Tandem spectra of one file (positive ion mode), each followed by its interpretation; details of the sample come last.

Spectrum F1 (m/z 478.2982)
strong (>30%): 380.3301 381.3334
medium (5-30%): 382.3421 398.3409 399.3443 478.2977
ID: Ion formula probably C27H44NO4S+. (p = 0.63). Elutes at 3.9 min.
Fragment ions: 380.3301: C27H42N+ (loss of H2O4S); 382.3421: C27H44N+ (loss of O4S); 398.3409: C27H44NO+ (loss of SO3); 478.2977: C27H44NO4S+ (precursor)

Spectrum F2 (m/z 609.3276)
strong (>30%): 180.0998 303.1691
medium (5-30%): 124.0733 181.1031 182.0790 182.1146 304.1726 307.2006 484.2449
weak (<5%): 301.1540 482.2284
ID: Likely formula C33H44N4O7 ([M+H]+, ion C33H45N4O7+). (p = 0.86). Elutes at 3.9 min.
Fragment ions: 180.0998: C10H14NO2+; 182.0790: C9H12NO3+; 182.1146: C10H16NO2+
Chance of each structure for C33H44N4O7 [M+H]+: CCC1=C(C)C(Cc2[nH]c(Cc3[nH]c(CC4NC(=O)C(C)=C4CCO)c(C)c3CCC(=O)O)c(CCC(=O)O)c2C)NC1=O: 0.30; CC=C1C(=O)NC(Cc2[nH]c(Cc3[nH]c(=CC4NC(=O)C(C)C4CC)c(=CO)c3CCC(=O)O)c(CCC(=O)O)c2C)C1C: 0.04; CCC1C(=O)NC(Cc2[nH]c(Cc3[nH]c(C=C4NC(=O)C(C)C4CC)c(C)c3CCC(=O)O)c(CCC(=O)O)c2C)C1=CO: 0.04; something else: 0.62

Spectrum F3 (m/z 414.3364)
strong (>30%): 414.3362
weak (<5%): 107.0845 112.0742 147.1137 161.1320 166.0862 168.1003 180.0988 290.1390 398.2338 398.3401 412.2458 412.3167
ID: Ion formula probably C27H44NO2+. (p = 0.66). Elutes at 3.9 min.
Fragment ions: 107.0845: C8H11+; 112.0742: C6H10NO+; 147.1137: C11H15+; 161.1320: C12H17+; 166.0862: C9H12NO2+; 168.1003: C9H14NO2+; 180.0988: C10H14NO2+; 414.3362: C27H44NO2+ (precursor)
Chance of each structure for C27H43NO2 [M+H]+: Ebeiedinone, CC1CCC2C(C)C3CCC4C(CC5C4CC(=O)C4CC(O)CCC45C)C3CN2C1: 0.21; CC(C)CCCC(C)C1CCC2C3CC(=O)C4=CC(=NO)CCC4(C)C3CCC12C: 0.07; Petiline, CC1CCC(C(C)C2CCC3C4CC(=O)C5CC(O)CCC5(C)C4CCC23C)=NC1: 0.04; something else: 0.68

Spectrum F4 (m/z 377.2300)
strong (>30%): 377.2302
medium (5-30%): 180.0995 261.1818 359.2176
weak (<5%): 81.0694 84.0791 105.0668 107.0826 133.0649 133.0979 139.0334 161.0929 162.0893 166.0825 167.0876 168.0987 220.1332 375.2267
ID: Precursor loses H2O to 359.2176. By mass alone: 84.0791 C5H10N+. Elutes at 3.9 min.

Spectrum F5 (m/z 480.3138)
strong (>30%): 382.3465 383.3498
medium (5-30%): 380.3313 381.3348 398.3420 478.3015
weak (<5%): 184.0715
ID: Ranked ion formulas (unconfirmed): C27H46NO4S+, score 0.41. Elutes at 3.9 min.

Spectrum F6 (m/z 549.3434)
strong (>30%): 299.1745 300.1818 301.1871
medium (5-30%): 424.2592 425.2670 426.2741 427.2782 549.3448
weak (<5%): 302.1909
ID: Likely formula C32H44N4O4 ([M+H]+, ion C32H45N4O4+). This scan alone may not settle the call. (p = 0.87). Elutes at 4.0 min.

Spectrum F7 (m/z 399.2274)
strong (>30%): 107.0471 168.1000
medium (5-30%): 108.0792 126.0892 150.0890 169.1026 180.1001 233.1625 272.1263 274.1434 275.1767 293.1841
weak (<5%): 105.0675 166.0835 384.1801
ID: Likely formula C23H30N2O4 ([M+H]+, ion C23H31N2O4+). (p = 0.83). Elutes at 4.0 min.
Fragment ions: 105.0675: C8H9+; 107.0471: C7H7O+; 108.0792: C7H10N+; 126.0892: C7H12NO+; 150.0890: C9H12NO+; 166.0835: C9H12NO2+; 168.1000: C9H14NO2+; 180.1001: C10H14NO2+; 233.1625: C14H21N2O+; 272.1263: C16H18NO3+; 274.1434: C16H20NO3+; 275.1767: C21H23+

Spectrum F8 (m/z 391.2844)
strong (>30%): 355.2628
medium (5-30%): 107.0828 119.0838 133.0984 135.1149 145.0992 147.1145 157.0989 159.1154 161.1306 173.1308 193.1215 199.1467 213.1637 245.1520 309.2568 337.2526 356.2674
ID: Likely formula C24H38O4 ([M+H]+, ion C24H39O4+). This scan alone may not settle the call. (p = 0.76). Elutes at 4.1 min.
Fragment ions: 107.0828: C8H11+; 119.0838: C9H11+; 133.0984: C10H13+; 135.1149: C10H15+; 145.0992: C11H13+; 147.1145: C11H15+; 157.0989: C12H13+; 159.1154: C12H15+; 161.1306: C12H17+; 173.1308: C13H17+; 193.1215: C12H17O2+; 199.1467: C15H19+; 213.1637: C16H21+; 245.1520: C16H21O2+; 309.2568: C23H33+ (loss of CH6O4); 337.2526: C24H33O+ (loss of 3 H2O); 355.2628: C24H35O2+ (loss of 2 H2O)
Chance of each structure: CC(CCC(=O)O)C1CCC2C3CC(=O)C4CC(O)CCC4(C)C3CCC12C as [M+H]+: 0.14; 3beta,7beta-Dihydroxychol-5-en-24-oic Acid, CC(CCC(=O)O)C1CCC2C3C(O)C=C4CC(O)CCC4(C)C3CCC12C as [M+H]+: 0.06; Muricholic acid, CC(CCC(=O)O)C1CCC2C3C(O)C(O)C4CC(O)CCC4(C)C3CCC12C as [M+H-H2O]+: 0.04; 12alpha-hydroxy-3-oxo-5beta-cholan-24-oate, CC(CCC(=O)O)C1CCC2C3CCC4CC(=O)CCC4(C)C3CC(O)C12C as [M+H]+: 0.03; something else: 0.73

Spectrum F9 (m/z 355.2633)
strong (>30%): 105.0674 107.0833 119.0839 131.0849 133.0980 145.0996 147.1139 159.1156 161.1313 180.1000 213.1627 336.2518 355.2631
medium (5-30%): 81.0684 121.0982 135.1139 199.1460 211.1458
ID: By mass alone: 161.1313 C12H17+, 159.1156 C12H15+. Elutes at 4.1 min.

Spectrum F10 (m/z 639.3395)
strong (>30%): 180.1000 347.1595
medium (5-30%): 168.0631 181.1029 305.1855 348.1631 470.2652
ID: Likely formula C34H46N4O8 ([M+H]+, ion C34H47N4O8+). Likely class: Tetrapyrroles and derivatives. (p = 0.77). Elutes at 4.1 min.
Fragment ions: 168.0631: C8H10NO3+; 180.1000: C10H14NO2+

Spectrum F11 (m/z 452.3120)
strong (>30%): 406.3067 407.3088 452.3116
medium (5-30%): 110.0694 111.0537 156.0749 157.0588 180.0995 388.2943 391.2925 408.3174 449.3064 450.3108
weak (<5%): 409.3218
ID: Likely formula C24H41N3O5 ([M+H]+, ion C24H42N3O5+). (p = 0.75). Elutes at 4.1 min.
Fragment ions: 110.0694: C5H8N3+; 111.0537: C5H7N2O+; 156.0749: C6H10N3O2+; 157.0588: C6H9N2O3+; 180.0995: C10H14NO2+; 388.2943: C23H38N3O2+ (loss of CH2O2 + H2O); 391.2925: C23H39N2O3+ (loss of CH3NO2); 406.3067: C23H40N3O3+ (loss of CH2O2); 408.3174: C23H42N3O3+ (loss of CO2); 452.3116: C24H42N3O5+ (precursor)
Chance of each structure for C24H41N3O5 [M+H]+: O=C(O)CCCCCCCCCCCCCCCCC(=O)NC(Cc1cnc[nH]1)C(=O)O (in silico): 0.17; something else: 0.83

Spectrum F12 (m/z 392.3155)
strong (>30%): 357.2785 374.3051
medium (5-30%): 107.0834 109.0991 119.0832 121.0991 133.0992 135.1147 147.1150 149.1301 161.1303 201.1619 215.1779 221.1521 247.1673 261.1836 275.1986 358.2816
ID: Tentatively CC(CCC(=O)O)C1CCC2C3C(O)CC4CC(N)CCC4(C)C3CCC12C or a related isomer (C24H41NO3, [M+H]+). (p = 0.51). Elutes at 4.2 min.
Fragment ions: 107.0834: C8H11+; 109.0991: C8H13+; 119.0832: C9H11+; 121.0991: C9H13+; 133.0992: C10H13+; 135.1147: C10H15+; 147.1150: C11H15+; 149.1301: C11H17+; 161.1303: C12H17+; 201.1619: C15H21+; 215.1779: C16H23+; 221.1521: C14H21O2+; 247.1673: C16H23O2+; 261.1836: C17H25O2+; 275.1986: C18H27O2+; 357.2785: C24H37O2+ (loss of H2O + NH3); 374.3051: C24H40NO2+ (loss of H2O)
Chance of each structure for C24H41NO3 [M+H]+: CC(CCC(=O)O)C1CCC2C3C(O)CC4CC(N)CCC4(C)C3CCC12C: 0.12; CC(CCC(=O)O)C1CCC2C3CCC4CC(N)CCC4(C)C3CC(O)C12C: 0.08; something else: 0.80

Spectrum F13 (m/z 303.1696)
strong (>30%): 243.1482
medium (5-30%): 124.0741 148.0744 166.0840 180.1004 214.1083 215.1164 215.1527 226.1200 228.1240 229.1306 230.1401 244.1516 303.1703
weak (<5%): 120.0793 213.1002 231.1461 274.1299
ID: Tentatively CCC1=C(C)C(=O)NC1=Cc1[nH]c(C)c(CCC(=O)O)c1C or a related isomer (C17H22N2O3, [M+H]+). (p = 0.52). Elutes at 4.2 min.
Fragment ions: 120.0793: C8H10N+; 124.0741: C7H10NO+; 148.0744: C9H10NO+; 166.0840: C9H12NO2+; 180.1004: C10H14NO2+; 213.1002: C13H13N2O+ (loss of C4H10O2); 215.1164: C13H15N2O+ (loss of C4H8O2); 215.1527: C14H19N2+ (loss of C3H4O3); 226.1200: C15H16NO+ (loss of C2H7NO2); 229.1306: C14H17N2O+ (loss of C3H6O2); 243.1482: C15H19N2O+ (loss of C2H4O2); 303.1703: C17H23N2O3+ (precursor)
Chance of each structure for C17H22N2O3 [M+H]+: CCC1=C(C)C(=O)NC1=Cc1[nH]c(C)c(CCC(=O)O)c1C: 0.20; CCC1=C(CC)C(=Cc2[nH]cc(CCC(=O)O)c2C)NC1=O: 0.04; CCC1=C(C)C(=O)NC1=Cc1cc(C)c(CCCC(=O)O)[nH]1: 0.03; something else: 0.73

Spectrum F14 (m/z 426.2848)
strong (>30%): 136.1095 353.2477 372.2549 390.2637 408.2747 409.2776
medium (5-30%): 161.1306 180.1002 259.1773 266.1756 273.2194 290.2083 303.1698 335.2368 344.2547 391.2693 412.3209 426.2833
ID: Likely formula C23H39NO6 ([M+H]+, ion C23H40NO6+). This scan alone may not settle the call. (p = 0.78). Elutes at 4.2 min.
Fragment ions: 136.1095: C9H14N+; 161.1306: C12H17+; 180.1002: C10H14NO2+; 273.2194: C19H29O+; 290.2083: C18H28NO2+; 335.2368: C17H35O6+ (loss of C6H5N); 344.2547: C22H34NO2+ (loss of CH6O4); 390.2637: C23H36NO4+ (loss of 2 H2O); 408.2747: C23H38NO5+ (loss of H2O); 426.2833: C23H40NO6+ (precursor)

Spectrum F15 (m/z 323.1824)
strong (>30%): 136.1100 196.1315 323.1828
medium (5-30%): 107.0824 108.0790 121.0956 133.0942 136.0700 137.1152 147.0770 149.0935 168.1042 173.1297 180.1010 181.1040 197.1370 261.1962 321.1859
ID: By mass alone: 133.0942 C5H13N2O2+. Elutes at 4.2 min.

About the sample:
Organism: Homo sapiens
Instrument: maXis
Preparation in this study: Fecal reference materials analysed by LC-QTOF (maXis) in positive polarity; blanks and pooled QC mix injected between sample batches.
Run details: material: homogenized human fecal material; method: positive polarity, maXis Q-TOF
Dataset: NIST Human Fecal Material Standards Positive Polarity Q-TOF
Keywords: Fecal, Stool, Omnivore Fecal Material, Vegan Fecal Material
